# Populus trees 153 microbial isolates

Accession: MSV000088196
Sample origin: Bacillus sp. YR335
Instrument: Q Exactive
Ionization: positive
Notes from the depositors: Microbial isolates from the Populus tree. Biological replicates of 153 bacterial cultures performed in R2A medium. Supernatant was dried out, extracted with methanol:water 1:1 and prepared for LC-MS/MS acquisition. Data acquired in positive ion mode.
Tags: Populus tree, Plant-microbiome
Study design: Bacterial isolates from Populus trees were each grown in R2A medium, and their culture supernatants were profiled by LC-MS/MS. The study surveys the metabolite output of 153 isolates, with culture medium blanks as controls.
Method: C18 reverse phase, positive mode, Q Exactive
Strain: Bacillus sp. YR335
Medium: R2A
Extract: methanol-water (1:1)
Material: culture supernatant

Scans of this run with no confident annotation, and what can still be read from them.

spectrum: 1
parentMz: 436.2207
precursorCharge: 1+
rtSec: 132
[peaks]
322.1875=1000 [C15H24N5O3+];
417.1869=785;
418.1901=447;
436.2203=304 [C20H30N5O6+ precursor];
175.1190=223 [C6H15N4O2+];
273.1446=222 [C12H21N2O5+];
371.1815=180 [C15H25N5O6+•];
283.1288=131 [C13H19N2O5+];
120.0799=121;
225.1236=120 [C11H17N2O3+];
323.1606=113 [C16H23N2O5+];
399.1763=108;
255.1338=98 [C12H19N2O4+];
323.1904=98;
227.1391=98 [C11H19N2O3+];
381.1655=96;
258.1336=93 [C12H20NO5+];
245.1496=86 [C11H21N2O4+];
129.1013=85;
305.1619=85 [C15H21N4O3+];
223.1441=84 [C12H19N2O2+];
372.1852=78
Annotation: Likely formula C20H29N5O6 ([M+H]+, ion C20H30N5O6+). A better scan would help confirm this. (p = 0.82)

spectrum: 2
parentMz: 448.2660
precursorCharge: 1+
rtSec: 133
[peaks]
225.1235=1000 [C11H17N2O3+];
299.1603=236 [C14H23N2O5+];
448.2661=178 [C20H38N3O8+ precursor];
129.1022=143;
356.2182=142 [C17H30N3O5+ loss of C3H8O3];
279.1341=101;
142.1228=83 [C8H16NO+];
309.1448=75;
226.1275=60;
430.2552=59 [C20H36N3O7+ loss of H2O];
189.0759=58 [C8H13O5+];
335.1815=55 [C14H27N2O7+];
130.0500=51 [C5H8NO3+];
110.0713=49 [C5H8N3+];
338.2078=47 [C17H28N3O4+];
412.2079=46;
120.0808=44;
112.0757=43 [C6H10NO+];
225.1597=42 [C12H21N2O2+];
130.0864=32;
116.0707=32;
132.1020=31
Annotation: Likely formula C20H37N3O8 ([M+H]+, ion C20H38N3O8+). A better scan would help confirm this. (p = 0.76)

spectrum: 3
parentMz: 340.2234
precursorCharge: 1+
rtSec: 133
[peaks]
167.1543=1000 [C10H19N2+];
195.1492=861 [C11H19N2O+];
223.1442=826 [C12H19N2O2+];
243.1704=263 [C12H23N2O3+ loss of C5H7NO];
340.2232=223 [C17H30N3O4+ precursor];
295.1289=132;
224.1478=62;
168.1576=55;
196.1526=55;
249.1235=31;
244.1740=21;
182.0449=21;
251.1388=20;
181.0607=19;
100.0757=19;
207.1494=15;
130.0862=15;
129.1022=14;
110.0713=13;
241.1547=13;
120.0807=12;
166.0861=11
Annotation: Ion formula probably C17H30N3O4+. (p = 0.78)

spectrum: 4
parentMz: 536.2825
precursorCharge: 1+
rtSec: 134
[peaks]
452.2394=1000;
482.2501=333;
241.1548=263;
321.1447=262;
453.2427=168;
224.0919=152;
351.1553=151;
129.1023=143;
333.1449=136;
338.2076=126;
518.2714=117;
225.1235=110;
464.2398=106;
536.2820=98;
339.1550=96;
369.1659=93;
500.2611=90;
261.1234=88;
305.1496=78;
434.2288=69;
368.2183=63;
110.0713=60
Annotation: Mass differences fit H2O to 518.2714, 3 H2O to 482.2501. Small ions: 110.0713 C5H8N3+. Candidate ion formulas, none certain: C24H38N7O7+ 0.29. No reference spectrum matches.

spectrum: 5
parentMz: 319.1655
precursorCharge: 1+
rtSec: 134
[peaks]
176.1070=1000 [C11H14NO+];
126.0913=170 [C7H12NO+];
319.1653=131 [C17H23N2O4+ precursor];
277.1548=79 [C15H21N2O3+ loss of C2H2O];
177.1103=57;
136.0757=52 [C8H10NO+];
116.0706=47 [C5H10NO2+];
158.0965=42 [C11H12N+];
278.1585=23;
249.1598=19;
159.1128=14
Annotation: Likely formula C17H22N2O4 ([M+H]+, ion C17H23N2O4+). (p = 0.72)

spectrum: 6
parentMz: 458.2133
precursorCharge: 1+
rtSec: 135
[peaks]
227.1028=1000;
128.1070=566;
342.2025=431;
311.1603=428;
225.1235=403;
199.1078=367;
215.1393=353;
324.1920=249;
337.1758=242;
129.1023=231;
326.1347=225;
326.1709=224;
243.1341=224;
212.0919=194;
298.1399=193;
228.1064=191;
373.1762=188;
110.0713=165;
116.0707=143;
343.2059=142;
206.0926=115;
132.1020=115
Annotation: Mass differences fit C5H8O4 to 326.1709. Candidate ion formulas, none certain: C20H32N3O9+ 0.67. If right, neutral C20H31N3O9, [M+H]+. If C20H32N3O9+: fragments: 342.2025 C16H28N3O5+, 337.1758 C17H25N2O5+, 326.1709 C15H24N3O5+, 326.1347 C14H20N3O6+, 324.1920 C16H26N3O4+, 311.1603 C15H23N2O5+, 298.1399 C13H20N3O5+, 243.1341 C11H19N2O4+, 227.1028 C10H15N2O4+, 225.1235 C11H17N2O3+, 215.1393 C10H19N2O3+, 212.0919 C10H14NO4+, 206.0926 C10H12N3O2+, 199.1078 C9H15N2O3+, 132.1020 C6H14NO2+, 128.1070 C7H14NO+, 116.0707 C5H10NO2+, 110.0713 C5H8N3+. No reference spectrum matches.

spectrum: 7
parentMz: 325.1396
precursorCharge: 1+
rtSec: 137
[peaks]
191.0816=1000 [C10H11N2O2+];
307.1290=719 [C15H19N2O5+ loss of H2O];
325.1394=406 [C15H21N2O6+ precursor];
279.1341=133 [C14H19N2O4+ loss of CH2O2];
120.0808=106;
210.1127=98 [C11H16NO3+];
129.1022=94;
183.1493=84;
209.0920=74 [C10H13N2O3+];
116.0707=74 [C5H10NO2+];
253.1549=67 [C13H21N2O3+ loss of C2O3];
110.0713=61;
136.0758=55 [C8H10NO+];
211.1442=53 [C11H19N2O2+];
159.0679=52;
175.0867=49 [C10H11N2O+];
289.1185=49 [C15H17N2O4+ loss of 2 H2O];
281.1867=46;
308.1324=45;
167.0816=45 [C8H11N2O2+];
209.1283=45 [C11H17N2O2+];
192.0848=44
Annotation: Tentatively Quinoxalinedione + 2Methyl +, Cc1cc2[nH]c(=O)c(=O)n(CC(O)C(O)C(O)CO)c2cc1C (C15H20N2O6, [M+H]+). (p = 0.53).
Chance of each structure for C15H20N2O6 [M+H]+: Quinoxalinedione + 2Methyl +, Cc1cc2[nH]c(=O)c(=O)n(CC(O)C(O)C(O)CO)c2cc1C: 53%; CC1NC(=O)c2ccccc2N(CC(O)C(O)C(O)CO)C1=O: 4%; Cc1cc2[nH]c(=O)c(=O)[nH]c2c(CC(O)C(O)C(O)CO)c1C: 4%; none of these: 39%

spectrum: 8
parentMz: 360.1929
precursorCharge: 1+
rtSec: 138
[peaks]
263.1392=1000 [C14H19N2O3+ loss of C5H7NO];
217.1337=594 [C13H17N2O+];
360.1920=447 [C19H26N3O4+ precursor];
245.1286=193 [C14H17N2O2+];
116.0706=100 [C5H10NO2+];
226.1075=93 [C11H16NO4+];
264.1426=76;
126.0550=71 [C6H8NO2+];
120.0808=69;
195.1129=64 [C10H15N2O2+];
189.1234=55 [C8H17N2O3+];
213.1234=44 [C10H17N2O3+];
143.1180=44 [C7H15N2O+];
229.1548=40 [C11H21N2O3+];
218.1373=39;
201.1234=34;
166.0863=33;
215.1392=32;
297.1295=27;
132.1019=25;
167.1180=25;
133.0608=24
Annotation: [M+H]+ of C19H25N3O4; a weak lead is Pro-Pro-Phe, O=C(O)C(Cc1ccccc1)NC(=O)C1CCCN1C(=O)C1CCCN1 or something close to it. Likely class: Polypeptides. (p = 0.54).
Chance of each structure for C19H25N3O4 [M+H]+: Pro-Pro-Phe, O=C(O)C(Cc1ccccc1)NC(=O)C1CCCN1C(=O)C1CCCN1: 54%; Pro-Phe-Pro, O=C(NC(Cc1ccccc1)C(=O)N1CCCC1C(=O)O)C1CCCN1: 9%; none of these: 37%

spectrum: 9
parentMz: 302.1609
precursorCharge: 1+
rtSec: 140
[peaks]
143.1180=1000;
200.0917=717 [C9H14NO4+];
218.1024=716 [C9H16NO5+ loss of C5H8O];
238.1075=490 [C12H16NO4+ loss of C2H8O2];
285.1236=365;
142.1227=351 [C8H16NO+];
159.0918=335;
118.0862=260 [C5H12NO2+];
302.1614=222 [C14H24NO6+ precursor];
256.1183=180 [C12H18NO5+ loss of C2H6O];
171.1129=166;
240.1384=156;
132.1019=148 [C6H14NO2+];
116.0706=124 [C5H10NO2+];
284.1131=122;
212.0918=120 [C10H14NO4+ loss of C4H10O2];
170.0601=119 [C11H8NO+];
139.0391=111 [C7H7O3+];
174.0914=102 [C11H12NO+];
189.0758=101 [C8H13O5+];
144.0656=88 [C6H10NO3+];
212.1433=84
Annotation: Ion formula probably C14H24NO6+. A better scan would help confirm this. (p = 0.67)

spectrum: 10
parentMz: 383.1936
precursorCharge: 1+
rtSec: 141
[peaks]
126.0914=1000 [C7H12NO+];
239.1756=509 [C13H23N2O2+];
229.1549=478 [C11H21N2O3+];
252.0980=428 [C11H14N3O4+];
110.0713=418 [C5H8N3+];
128.1070=396 [C7H14NO+];
224.1031=356 [C10H14N3O3+];
234.0876=163 [C11H12N3O3+];
365.1828=136 [C17H25N4O5+ loss of H2O];
240.1792=127;
267.1704=114 [C14H23N2O3+];
127.0947=102;
129.1023=88;
207.1494=82 [C12H19N2O+];
338.0872=79;
269.1610=70 [C12H21N4O3+];
241.1913=69 [C13H25N2O2+];
120.0808=61;
116.0706=53 [C5H10NO2+];
215.1393=52 [C10H19N2O3+];
348.1445=45;
206.0925=45 [C10H12N3O2+]
Annotation: Likely formula C17H26N4O6 ([M+H]+, ion C17H27N4O6+). A better scan would help confirm this. (p = 0.81)

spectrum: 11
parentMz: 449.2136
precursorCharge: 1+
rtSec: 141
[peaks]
189.0758=1000 [C8H13O5+];
431.2026=435 [C19H31N2O9+ loss of H2O];
256.1544=402 [C13H22NO4+];
182.1177=287 [C10H16NO2+];
279.1341=177;
274.1649=119 [C13H24NO5+];
302.1599=117 [C14H24NO6+];
148.0605=114 [C5H10NO4+];
385.1971=76 [C18H29N2O7+ loss of CH2O2 + H2O];
129.1023=75;
200.1282=67 [C10H18NO3+];
130.0499=62 [C5H8NO3+];
142.1227=61 [C8H16NO+];
357.1662=61 [C16H25N2O7+ loss of C3H8O3];
115.0390=54 [C5H7O3+];
210.1126=54 [C11H16NO3+];
147.0764=51 [C5H11N2O3+];
432.2060=49;
287.1603=47 [C13H23N2O5+];
120.0808=45;
190.0790=45;
110.0713=44
Annotation: Ion formula probably C19H33N2O10+. (p = 0.75)

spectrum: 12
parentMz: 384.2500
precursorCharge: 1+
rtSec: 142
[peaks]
126.0914=1000 [C7H12NO+];
229.1548=599 [C11H21N2O3+];
239.1755=520 [C13H23N2O2+];
128.1070=380 [C7H14NO+];
207.1129=191 [C11H15N2O2+];
267.1705=113 [C14H23N2O3+];
384.2493=93 [C19H34N3O5+ precursor];
110.0714=84 [C5H8N3+];
215.1392=64 [C10H19N2O3+];
240.1792=64;
367.1401=63;
127.0947=53;
120.0808=52;
252.0981=50;
129.1022=39;
224.1029=38;
348.1436=37;
230.1585=34;
241.1914=34;
210.0762=30;
225.1599=28;
142.1228=26
Annotation: Likely formula C19H33N3O5 ([M+H]+, ion C19H34N3O5+). A better scan would help confirm this. (p = 0.79)

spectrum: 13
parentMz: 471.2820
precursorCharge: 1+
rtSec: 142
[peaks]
325.1761=1000 [C16H25N2O5+];
357.2498=797 [C17H33N4O4+];
212.0919=670 [C10H14NO4+];
471.2803=490 [C22H39N4O7+ precursor];
229.1549=345 [C11H21N2O3+];
147.1129=309 [C6H15N2O2+];
148.0605=308 [C5H10NO4+];
129.1033=277;
211.1443=264 [C11H19N2O2+];
261.1448=243 [C11H21N2O5+];
183.1493=231 [C10H19N2O+];
225.1236=178 [C11H17N2O3+];
359.1565=161 [C14H23N4O7+];
130.0874=102;
358.2533=92;
326.1794=91;
357.2248=86;
184.0969=84 [C9H14NO3+];
110.0723=84;
130.0510=80;
341.1464=79 [C14H21N4O6+];
215.1394=73 [C10H19N2O3+]
Annotation: Likely formula C22H38N4O7 ([M+H]+, ion C22H39N4O7+). (p = 0.71)

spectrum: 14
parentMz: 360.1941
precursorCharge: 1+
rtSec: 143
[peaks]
217.1337=1000 [C13H17N2O+];
201.1056=420 [C9H17N2OS+];
263.1398=358 [C14H19N2O3+ loss of C2H11NOS];
245.1286=333 [C14H17N2O2+];
153.1023=295 [C8H13N2O+];
229.1548=252 [C11H21N2O3+];
229.1007=192 [C10H17N2O2S+];
116.0706=180 [C5H10NO2+];
360.1928=172 [C16H30N3O4S+ precursor];
230.0561=110;
126.0913=103 [C7H12NO+];
133.0608=100 [C4H9N2O3+];
120.0808=92;
104.0528=89 [C4H10NS+];
213.1234=69 [C10H17N2O3+];
218.1372=68;
158.0966=60 [C11H12N+];
200.1281=56 [C10H18NO3+];
127.0947=55;
228.1232=53 [C11H18NO4+];
132.1019=49 [C6H14NO2+];
129.1022=41
Annotation: Likely formula C16H29N3O4S ([M+H]+, ion C16H30N3O4S+). Likely class: Carboxylic acids and derivatives. A better scan would help confirm this. (p = 0.83)

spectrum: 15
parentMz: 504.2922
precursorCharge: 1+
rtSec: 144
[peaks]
420.2495=1000 [C22H34N3O5+ loss of CH8O4];
468.2708=708 [C23H38N3O7+ loss of 2 H2O];
230.1388=390 [C11H20NO4+];
450.2600=284 [C23H36N3O6+ loss of 3 H2O];
229.1548=230 [C11H21N2O3+];
421.2527=153;
261.1599=141 [C15H21N2O2+];
309.1810=134 [C16H25N2O4+];
469.2740=127;
248.1494=111 [C11H22NO5+];
355.1866=104 [C17H27N2O6+];
342.2389=90 [C17H32N3O4+];
486.2814=82 [C23H40N3O8+ loss of H2O];
291.1704=75;
194.1176=65 [C11H16NO2+];
209.1285=65 [C11H17N2O2+];
289.1547=64;
212.1282=58 [C11H18NO3+];
164.1071=55 [C10H14NO+];
337.1760=52;
297.1810=48 [C15H25N2O4+];
451.2634=47
Annotation: Ion formula probably C23H42N3O9+. (p = 0.56)
